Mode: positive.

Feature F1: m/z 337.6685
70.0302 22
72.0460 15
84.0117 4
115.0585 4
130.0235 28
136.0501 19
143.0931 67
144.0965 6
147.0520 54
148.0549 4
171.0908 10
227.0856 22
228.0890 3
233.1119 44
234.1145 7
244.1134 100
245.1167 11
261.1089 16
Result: Fragments with one fitting formula: 136.0501 C6H6N3O+. Eluted at 2.5 min.

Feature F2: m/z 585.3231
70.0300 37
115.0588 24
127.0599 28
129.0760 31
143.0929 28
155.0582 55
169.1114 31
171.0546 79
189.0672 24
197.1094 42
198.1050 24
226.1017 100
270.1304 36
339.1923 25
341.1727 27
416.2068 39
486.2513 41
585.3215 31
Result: Fragments with one fitting formula: 143.0929 C5H11N4O+. Eluted at 2.6 min.

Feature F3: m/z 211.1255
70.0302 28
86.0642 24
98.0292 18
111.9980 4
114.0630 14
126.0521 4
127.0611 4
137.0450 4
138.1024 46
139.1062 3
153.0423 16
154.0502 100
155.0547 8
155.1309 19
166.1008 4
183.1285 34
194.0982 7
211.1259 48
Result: Unassigned. Eluted at 2.6 min.

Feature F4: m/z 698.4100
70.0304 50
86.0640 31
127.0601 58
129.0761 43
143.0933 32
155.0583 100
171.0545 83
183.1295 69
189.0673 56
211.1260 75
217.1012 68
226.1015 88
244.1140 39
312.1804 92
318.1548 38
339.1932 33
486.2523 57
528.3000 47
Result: Unknown. Eluted at 2.7 min.

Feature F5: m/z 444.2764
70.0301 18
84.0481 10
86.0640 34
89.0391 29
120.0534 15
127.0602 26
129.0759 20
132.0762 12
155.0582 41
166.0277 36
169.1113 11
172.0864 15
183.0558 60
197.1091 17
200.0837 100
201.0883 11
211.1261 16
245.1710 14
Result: Fragments with one fitting formula: 172.0864 C10H10N3+, 89.0391 C7H5+. Eluted at 2.7 min.

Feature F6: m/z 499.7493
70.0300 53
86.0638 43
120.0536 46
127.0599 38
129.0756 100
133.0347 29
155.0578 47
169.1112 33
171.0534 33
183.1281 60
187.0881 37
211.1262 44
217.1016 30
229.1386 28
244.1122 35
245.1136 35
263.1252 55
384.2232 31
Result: Unassigned. Eluted at 2.8 min.

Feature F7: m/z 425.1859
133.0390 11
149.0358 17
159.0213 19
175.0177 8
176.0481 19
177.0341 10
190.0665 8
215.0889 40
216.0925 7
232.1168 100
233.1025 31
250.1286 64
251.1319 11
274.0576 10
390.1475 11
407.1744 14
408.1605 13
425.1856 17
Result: Mass differences fit H2O to 407.1744, H2O + NH3 to 390.1475. Eluted at 3.2 min.

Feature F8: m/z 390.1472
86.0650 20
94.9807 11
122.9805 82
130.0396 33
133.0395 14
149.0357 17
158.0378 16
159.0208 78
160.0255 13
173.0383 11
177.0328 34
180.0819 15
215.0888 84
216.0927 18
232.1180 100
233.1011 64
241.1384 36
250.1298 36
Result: Fragments with one fitting formula: 130.0396 C7H4N3+. Eluted at 4.0 min.

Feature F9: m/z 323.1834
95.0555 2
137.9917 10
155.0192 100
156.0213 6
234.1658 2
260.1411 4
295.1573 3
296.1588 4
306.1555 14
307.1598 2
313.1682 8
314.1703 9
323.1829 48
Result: Mass differences fit NH3 to 306.1555. Candidate ion formulas, none certain: C14H31N2O2S2+, score 0.15. Eluted at 4.1 min.

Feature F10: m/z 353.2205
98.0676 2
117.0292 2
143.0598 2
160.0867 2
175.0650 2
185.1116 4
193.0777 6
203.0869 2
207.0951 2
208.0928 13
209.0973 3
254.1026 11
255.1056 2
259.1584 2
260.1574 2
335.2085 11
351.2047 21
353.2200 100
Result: Mass differences fit H2O to 335.2085. Fragments with one fitting formula: 160.0867 C9H10N3+. Eluted at 4.1 min.

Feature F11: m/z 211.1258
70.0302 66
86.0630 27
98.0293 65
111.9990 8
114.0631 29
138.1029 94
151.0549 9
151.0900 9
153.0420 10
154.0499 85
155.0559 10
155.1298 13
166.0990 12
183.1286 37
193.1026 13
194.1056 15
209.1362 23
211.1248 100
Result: Unassigned. Eluted at 4.3 min.

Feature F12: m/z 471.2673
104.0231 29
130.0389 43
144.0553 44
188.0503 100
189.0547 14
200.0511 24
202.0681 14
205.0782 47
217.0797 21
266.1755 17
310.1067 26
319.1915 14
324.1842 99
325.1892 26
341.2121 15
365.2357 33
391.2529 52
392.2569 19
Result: Fragments with one fitting formula: 144.0553 C8H6N3+. Eluted at 4.3 min.

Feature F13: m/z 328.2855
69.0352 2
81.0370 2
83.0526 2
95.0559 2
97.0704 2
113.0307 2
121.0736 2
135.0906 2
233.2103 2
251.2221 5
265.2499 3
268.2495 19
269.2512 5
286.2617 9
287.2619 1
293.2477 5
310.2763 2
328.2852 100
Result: Mass differences fit H2O + NH3 to 293.2477. Eluted at 4.4 min.

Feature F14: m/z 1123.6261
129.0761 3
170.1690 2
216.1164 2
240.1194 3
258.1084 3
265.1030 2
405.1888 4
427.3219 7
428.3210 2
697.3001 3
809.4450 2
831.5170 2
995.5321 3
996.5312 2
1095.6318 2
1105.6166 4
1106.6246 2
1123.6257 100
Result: Mass differences fit CO to 1095.6318. Eluted at 4.4 min.

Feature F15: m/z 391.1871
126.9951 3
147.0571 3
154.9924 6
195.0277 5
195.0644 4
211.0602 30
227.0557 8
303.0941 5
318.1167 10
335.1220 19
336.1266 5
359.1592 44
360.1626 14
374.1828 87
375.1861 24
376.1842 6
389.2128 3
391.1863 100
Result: Mass differences fit CH4O to 359.1592. Candidate ion formulas, none certain: C20H27N2O6+, score 0.20. Eluted at 4.5 min.

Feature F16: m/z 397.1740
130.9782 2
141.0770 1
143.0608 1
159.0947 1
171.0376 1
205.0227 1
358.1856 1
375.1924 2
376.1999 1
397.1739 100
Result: Tentative composition C20H26N2NaO5+. A better scan would help confirm this. Eluted at 4.6 min.

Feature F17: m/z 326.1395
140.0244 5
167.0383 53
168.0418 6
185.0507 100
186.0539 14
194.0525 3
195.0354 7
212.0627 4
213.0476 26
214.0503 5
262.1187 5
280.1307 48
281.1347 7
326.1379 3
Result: Tentative composition C19H20NO4+. Much of the strong signal is not assigned to this ion. Eluted at 4.6 min.

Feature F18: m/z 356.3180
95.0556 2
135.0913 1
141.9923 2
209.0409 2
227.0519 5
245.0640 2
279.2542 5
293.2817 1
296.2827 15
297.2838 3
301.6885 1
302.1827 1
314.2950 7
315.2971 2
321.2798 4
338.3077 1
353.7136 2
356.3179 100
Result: Mass differences fit H2O + NH3 to 321.2798. Fragments with one fitting formula: 135.0913 C8H11N2+. Eluted at 4.7 min.

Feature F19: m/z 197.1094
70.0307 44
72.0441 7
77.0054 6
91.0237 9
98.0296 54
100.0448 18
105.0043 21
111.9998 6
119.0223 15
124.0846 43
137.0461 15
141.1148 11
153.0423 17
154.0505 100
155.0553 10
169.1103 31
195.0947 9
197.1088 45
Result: No annotation. Eluted at 4.7 min.

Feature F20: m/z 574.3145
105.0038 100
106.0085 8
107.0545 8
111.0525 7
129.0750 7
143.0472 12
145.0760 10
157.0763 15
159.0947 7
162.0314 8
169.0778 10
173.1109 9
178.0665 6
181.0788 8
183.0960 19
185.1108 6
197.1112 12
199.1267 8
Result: Fragments with one fitting formula: 157.0763 C10H9N2+, 145.0760 C9H9N2+. Eluted at 4.9 min.

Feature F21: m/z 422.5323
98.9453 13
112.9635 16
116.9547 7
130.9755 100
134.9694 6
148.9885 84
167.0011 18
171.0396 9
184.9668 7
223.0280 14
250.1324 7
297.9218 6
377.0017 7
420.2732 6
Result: Likely inorganic or metal-containing ion. Estimated probability 0.80. Eluted at 5.0 min.

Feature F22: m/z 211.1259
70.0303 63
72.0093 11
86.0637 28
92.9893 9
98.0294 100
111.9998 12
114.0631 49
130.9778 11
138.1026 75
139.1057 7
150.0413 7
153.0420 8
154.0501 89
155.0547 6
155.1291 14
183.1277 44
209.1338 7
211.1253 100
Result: Not annotated. Eluted at 5.0 min.

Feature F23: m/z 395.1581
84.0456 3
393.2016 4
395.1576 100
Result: Tentative composition C20H24N2NaO5+. A better scan would help confirm this. Eluted at 5.6 min.

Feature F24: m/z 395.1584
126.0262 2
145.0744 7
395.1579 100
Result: Tentative composition C20H24N2NaO5+. A better scan would help confirm this. Estimated probability 0.85. Eluted at 5.7 min.
Peaks:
  395.1579 C20H24N2NaO5+ (precursor)
  145.0744 C7H10N2Na+

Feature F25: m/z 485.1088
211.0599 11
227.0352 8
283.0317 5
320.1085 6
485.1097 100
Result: Likely siloxane background ion. A better scan would help confirm this. Estimated probability 0.93. Eluted at 5.8 min.

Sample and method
Source given for the study: Skin microbe isolates
Acquired on: impact HD
Medium: TSB
Extract: SPE HLB, 100% MeOH elution
Setting: human skin isolate
Material: culture extract of skin isolate
Data set: Human Skin Microbiome Isolates
